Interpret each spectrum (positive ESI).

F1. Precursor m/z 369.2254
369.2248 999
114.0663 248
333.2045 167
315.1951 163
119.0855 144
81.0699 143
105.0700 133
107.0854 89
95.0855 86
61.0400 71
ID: Mass differences fit 2 H2O to 333.2045, 3 H2O to 315.1951. Small ions: 119.0855 C9H11+, 107.0854 C8H11+, 105.0700 C8H9+, 95.0855 C7H11+, 81.0699 C6H9+. tR 4.9 min.

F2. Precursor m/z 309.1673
309.1667 999 precursor
85.0284 428 C4H5O2+
273.1846 348
81.0698 324 C6H9+
291.1945 228
109.1011 202 C8H13+
93.0698 195 C7H9+
107.0854 190 C8H11+
135.1166 187 C10H15+
145.1012 174 C11H13+
ID: Ion formula probably C15H26NaO5+. tR 4.7 min.

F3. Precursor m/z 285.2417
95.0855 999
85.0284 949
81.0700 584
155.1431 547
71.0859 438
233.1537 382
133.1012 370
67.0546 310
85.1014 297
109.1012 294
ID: Small ions: 155.1431 C10H19O+, 109.1012 C8H13+, 95.0855 C7H11+, 85.1014 C6H13+, 85.0284 C4H5O2+, 81.0700 C6H9+, 71.0859 C5H11+, 67.0546 C5H7+. tR 5.0 min.

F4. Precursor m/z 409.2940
355.2633 999 C24H35O2+ loss of 3 H2O
199.1691 260 C12H23O2+
181.1588 233 C12H21O+
163.1480 211 C12H19+
81.0699 207 C6H9+
121.1014 158 C9H13+
107.0855 155 C8H11+
137.1326 147 C10H17+
95.0856 141 C7H11+
159.1165 136 C12H15+
ID: [M+H]+ of C24H40O5; a weak lead is Muricholic acid, CC(CCC(=O)O)C1CCC2C3C(O)C(O)C4CC(O)CCC4(C)C3CCC12C or something close to it. Class: Steroids and steroid derivatives. tR 4.4 min.

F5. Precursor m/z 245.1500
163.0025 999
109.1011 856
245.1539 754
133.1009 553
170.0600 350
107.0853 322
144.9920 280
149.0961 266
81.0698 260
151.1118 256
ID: Small ions: 151.1118 C10H15O+, 149.0961 C10H13O+, 133.1009 C10H13+, 109.1011 C8H13+, 107.0853 C8H11+, 81.0698 C6H9+. tR 3.9 min.

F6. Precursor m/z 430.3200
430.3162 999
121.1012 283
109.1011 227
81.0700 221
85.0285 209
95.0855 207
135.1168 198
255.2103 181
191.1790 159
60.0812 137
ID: Small ions: 135.1168 C10H15+, 121.1012 C9H13+, 109.1011 C8H13+, 95.0855 C7H11+, 85.0285 C4H5O2+, 81.0700 C6H9+, 60.0812 C3H10N+. tR 4.6 min.

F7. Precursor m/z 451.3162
355.2628 999 C24H35O2+ loss of CH8N2O3
373.2752 288 C24H37O3+ loss of CH6N2O2
356.2665 143
61.0401 140
81.0698 112 C6H9+
114.0663 107
95.0854 106 C7H11+
203.1790 62 C15H23+
337.2519 58 C24H33O+
69.0701 57 C5H9+
ID: Ion formula probably C25H43N2O5+. Another ion of the same compound would help confirm this. tR 5.0 min.

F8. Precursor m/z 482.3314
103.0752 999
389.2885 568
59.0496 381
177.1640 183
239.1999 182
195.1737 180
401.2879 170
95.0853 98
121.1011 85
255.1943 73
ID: Candidate ion formulas, none certain: C23H48NO9+, score 0.69; C27H48NO4S+, score 0.13. Top candidate: [M+NH4]+ of C23H44O9. Under C23H48NO9+: main product ions: 401.2879 C22H41O6+, 389.2885 C21H41O6+, 255.1943 C15H27O3+, 239.1999 C15H27O2+, 195.1737 C13H23O+, 177.1640 C13H21+, 121.1011 C9H13+, 103.0752 C5H11O2+, 95.0853 C7H11+, 59.0496 C3H7O+. tR 5.1 min.

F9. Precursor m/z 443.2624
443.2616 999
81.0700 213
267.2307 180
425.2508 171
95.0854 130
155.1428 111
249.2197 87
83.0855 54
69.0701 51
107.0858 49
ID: Candidate ion formulas, none certain: C22H36N4NaO4+, score 0.13. Mass differences fit H2O to 425.2508, C6H8O6 to 267.2307. Small ions: 107.0858 C8H11+, 95.0854 C7H11+, 83.0855 C6H11+, 81.0700 C6H9+, 69.0701 C5H9+. tR 5.1 min.

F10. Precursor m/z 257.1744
257.1743 999 precursor
175.1480 491 C13H19+ loss of CH6O4
221.1537 295 C14H21O2+ loss of 2 H2O
95.0855 292 C7H11+
193.1587 224 C13H21O+ loss of CH2O2 + H2O
119.0854 218 C9H11+
81.0700 209 C6H9+
85.0284 208 C4H5O2+
109.1011 185 C8H13+
203.1434 174 C14H19O+ loss of 3 H2O
ID: Likely formula C14H24O4 ([M+H]+, ion C14H25O4+). Class: Fatty Acyls. tR 4.6 min.

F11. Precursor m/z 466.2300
412.2844 999
337.2522 751
319.2415 474
76.0395 404 C2H6NO2+
209.1323 352 C16H17+
61.0400 293
227.1431 254 C16H19O+
430.2947 251
159.1168 201 C12H15+
158.0812 183 C7H12NO3+
ID: Ion formula probably C20H36NO11+. Another ion of the same compound would help confirm this. tR 4.0 min.

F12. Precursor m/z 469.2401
293.2079 999 C16H30NaO3+
103.0753 189 C5H11O2+
59.0495 135 C3H7O+
114.0662 123
469.2421 81 precursor
81.0700 76 C6H9+
375.2719 41
ID: Likely formula C22H38O9 ([M+Na]+, ion C22H38NaO9+). tR 4.9 min.

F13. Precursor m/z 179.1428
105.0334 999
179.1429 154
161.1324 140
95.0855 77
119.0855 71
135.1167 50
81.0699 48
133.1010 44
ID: The ion is C12H19O+. Some main peaks are unassigned, so the spectrum may be mixed. tR 4.0 min.

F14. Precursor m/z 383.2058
85.0284 999 C4H5O2+
95.0854 438 C7H11+
81.0700 433 C6H9+
189.1636 390 C14H21+
207.1741 345 C14H23O+
133.1011 337 C10H13+
119.0853 317 C9H11+
109.1010 300 C8H13+
121.1011 278 C9H13+
107.0854 252 C8H11+
ID: Ion formula probably C20H31O7+. tR 4.4 min.

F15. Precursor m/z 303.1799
133.1010 999 C10H13+
169.1222 790 C10H17O2+
109.1011 685 C8H13+
151.1117 603 C10H15O+
141.1272 518 C9H17O+
61.0400 437
85.0284 295 C4H5O2+
107.0854 281 C8H11+
81.0700 222 C6H9+
123.1166 187 C9H15+
ID: Likely formula C15H26O6 ([M+H]+, ion C15H27O6+). tR 4.6 min.

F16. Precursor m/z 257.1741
221.1536 999 C14H21O2+ loss of 2 H2O
203.1430 391 C14H19O+ loss of 3 H2O
175.1482 390 C13H19+ loss of CH6O4
119.0854 338 C9H11+
81.0700 331 C6H9+
95.0854 330 C7H11+
185.1324 302 C14H17+ loss of H8O4
198.1847 283
93.0698 274 C7H9+
161.1323 265 C12H17+ loss of C2H8O4
ID: Likely formula C14H24O4 ([M+H]+, ion C14H25O4+). tR 3.9 min.

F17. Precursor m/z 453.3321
357.2787 999 C24H37O2+ loss of CH8N2O3
61.0400 715
339.2671 167 C24H35O+
358.2839 153
135.1170 140 C10H15+
447.3447 71
81.0698 64 C6H9+
221.1541 44 C14H21O2+
133.1011 42 C10H13+
308.8503 42
ID: Ion formula probably C25H45N2O5+. tR 5.7 min.
Structure candidates for C25H41NO5 [M+NH4]+, most likely first: CC(CCC(=O)O)C1CCC2C3C(O)CC4CC(OC(N)=O)CCC4(C)C3CCC12C (in silico): 0.16; other: 0.84

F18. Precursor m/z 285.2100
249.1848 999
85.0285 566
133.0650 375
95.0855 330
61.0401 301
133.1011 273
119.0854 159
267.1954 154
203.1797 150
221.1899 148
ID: Small ions: 95.0855 C7H11+, 85.0285 C4H5O2+. tR 5.2 min.

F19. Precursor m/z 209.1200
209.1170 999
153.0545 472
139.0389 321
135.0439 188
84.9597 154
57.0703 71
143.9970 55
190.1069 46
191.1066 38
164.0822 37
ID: Small ions: 57.0703 C4H9+. tR 5.2 min.

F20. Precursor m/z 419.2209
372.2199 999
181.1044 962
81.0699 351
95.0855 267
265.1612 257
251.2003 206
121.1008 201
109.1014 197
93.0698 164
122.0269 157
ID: Candidate ion formulas, none certain: C19H35N2O6S+, score 0.39. Small ions: 121.1008 C9H13+, 109.1014 C8H13+, 95.0855 C7H11+, 93.0698 C7H9+, 81.0699 C6H9+. tR 4.6 min.

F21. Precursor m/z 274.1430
189.0545 999 C11H9O3+ loss of C5H11N
274.1433 888 precursor
86.0964 182 C5H12N+
123.0439 129 C7H7O2+
161.0596 116 C10H9O2+
152.1069 101 C9H14NO+
147.0439 96 C9H7O2+
112.0756 96 C6H10NO+
171.0439 83 C11H7O2+
69.0701 59 C5H9+
ID: Tentatively O=C(C=CC=Cc1ccc(O)c(O)c1)N1CCCCC1 (C16H19NO3, [M+H]+). Class: Piperidines. tR 3.8 min.
Structure candidates for C16H19NO3 [M+H]+, most likely first: O=C(C=CC=Cc1ccc(O)c(O)c1)N1CCCCC1: 0.66; other: 0.34

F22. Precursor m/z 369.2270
121.1011 999 C9H13+
81.0700 979 C6H9+
107.0854 854 C8H11+
95.0854 767 C7H11+
159.1167 670 C12H15+
315.1949 663 C20H27O3+ loss of 3 H2O
93.0698 592 C7H9+
119.0855 588 C9H11+
189.1637 581 C14H21+
147.1168 573 C11H15+
ID: Likely formula C20H32O6 ([M+H]+, ion C20H33O6+). Class: Prenol lipids. tR 4.1 min.

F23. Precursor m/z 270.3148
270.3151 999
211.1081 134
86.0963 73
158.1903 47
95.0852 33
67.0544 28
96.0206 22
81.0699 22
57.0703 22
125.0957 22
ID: Ion formula probably C18H40N+. tR 5.8 min.

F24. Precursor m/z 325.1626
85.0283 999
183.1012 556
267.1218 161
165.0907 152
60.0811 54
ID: Candidate ion formulas, none certain: C17H25O6+, score 0.19. Small ions: 85.0283 C4H5O2+, 60.0811 C3H10N+. tR 3.9 min.

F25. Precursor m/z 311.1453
311.1456 999 precursor
85.0284 517 C4H5O2+
275.1637 175
257.1532 147
247.1692 126
293.1737 104
81.0700 103 C6H9+
93.0701 98 C7H9+
121.1009 98 C9H13+
229.1589 94
ID: Ion formula probably C14H24NaO6+. The call may need more than this one scan. tR 4.4 min.
Structure candidates for C14H24O6 [M+Na]+, most likely first: 3,10-dihydroxy-4,9-dimethyldodec-6-enedioic acid, CC(CC=CCC(C)C(O)CC(=O)O)C(O)CC(=O)O: 0.12; other: 0.88

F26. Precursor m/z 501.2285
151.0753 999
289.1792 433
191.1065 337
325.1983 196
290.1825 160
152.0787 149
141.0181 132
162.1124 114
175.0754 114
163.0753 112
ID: Candidate ion formulas, none certain: C19H37N2O13+, score 0.46. Mass differences fit C6H8O6 to 325.1983. Small ions: 162.1124 C7H16NO3+. tR 4.3 min.

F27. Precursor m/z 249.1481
165.0545 999 C9H9O3+ loss of C6H12
93.0698 808 C7H9+
231.1403 659
135.1166 571 C10H15+
121.1010 553 C9H13+
207.1012 550 C12H15O3+ loss of C3H6
109.1011 465 C8H13+
153.1275 461 C10H17O+ loss of C5H4O2
107.0855 457 C8H11+
95.0854 432 C7H11+
ID: Likely formula C15H20O3 ([M+H]+, ion C15H21O3+). tR 4.2 min.

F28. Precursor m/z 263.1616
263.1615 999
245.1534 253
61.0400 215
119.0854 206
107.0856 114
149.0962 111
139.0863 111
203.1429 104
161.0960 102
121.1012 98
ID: Small ions: 121.1012 C9H13+, 107.0856 C8H11+. tR 4.9 min.

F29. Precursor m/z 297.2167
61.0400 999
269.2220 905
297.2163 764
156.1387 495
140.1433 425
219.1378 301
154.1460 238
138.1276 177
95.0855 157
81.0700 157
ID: Candidate ion formulas, none certain: C16H29N2O3+, score 0.71. Top candidate: [M+H]+ of C16H28N2O3. Under C16H29N2O3+: main product ions: 269.2220 C15H29N2O2+, 219.1378 C14H19O2+, 156.1387 C9H18NO+, 140.1433 C9H18N+, 138.1276 C9H16N+, 95.0855 C7H11+, 81.0700 C6H9+. Mass differences fit CO to 269.2220. tR 5.1 min.

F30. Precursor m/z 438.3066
345.2634 999 C19H37O5+ loss of C2H7NO3
162.1126 648 C7H16NO3+
139.0388 311 C7H7O3+
59.0496 253 C3H7O+
195.1739 231 C13H23O+
177.1639 174 C13H21+
103.0751 97 C5H11O2+
147.1014 96 C7H15O3+
83.0856 96 C6H11+
239.2002 96 C15H27O2+
ID: Ion formula probably C21H44NO8+. The call may need more than this one scan. tR 5.1 min.

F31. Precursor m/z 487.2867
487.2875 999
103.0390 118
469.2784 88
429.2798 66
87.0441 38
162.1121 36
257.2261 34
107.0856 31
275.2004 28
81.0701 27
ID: Small ions: 107.0856 C8H11+, 103.0390 C4H7O3+, 87.0441 C4H7O2+, 81.0701 C6H9+. tR 5.1 min.

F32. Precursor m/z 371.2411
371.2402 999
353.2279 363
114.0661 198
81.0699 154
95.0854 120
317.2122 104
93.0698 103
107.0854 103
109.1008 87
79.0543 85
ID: Small ions: 114.0661 C4H8N3O+, 109.1008 C8H13+, 107.0854 C8H11+, 95.0854 C7H11+, 93.0698 C7H9+, 81.0699 C6H9+, 79.0543 C6H7+. tR 4.8 min.

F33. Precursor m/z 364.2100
207.1744 999 C14H23O+
189.1640 959 C14H21+
133.1010 892 C10H13+
81.0699 851 C6H9+
109.1011 751 C8H13+
95.0855 737 C7H11+
114.1278 699 C7H16N+
147.1170 574 C11H15+
97.1011 540 C7H13+
69.0700 539 C5H9+
ID: Ion formula probably C20H30NO5+. tR 4.0 min.

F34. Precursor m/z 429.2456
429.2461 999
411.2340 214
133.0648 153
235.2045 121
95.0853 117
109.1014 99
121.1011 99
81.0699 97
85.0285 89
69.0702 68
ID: Candidate ion formulas, none certain: C26H37O3S+, score 0.33; C17H37N2O10+, score 0.09. Mass differences fit H2O to 411.2340. Small ions: 121.1011 C9H13+, 109.1014 C8H13+, 95.0853 C7H11+, 85.0285 C4H5O2+, 81.0699 C6H9+, 69.0702 C5H9+. tR 4.8 min.

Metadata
Organism or sample type: Homo sapiens
MS platform: Q Exactive
Preparation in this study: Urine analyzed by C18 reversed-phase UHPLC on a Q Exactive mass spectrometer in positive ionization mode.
Run details: method: C18 RP-UHPLC positive mode, Q Exactive; clinical group: healthy; material: urine
Data set: SEED Grants - - Urine
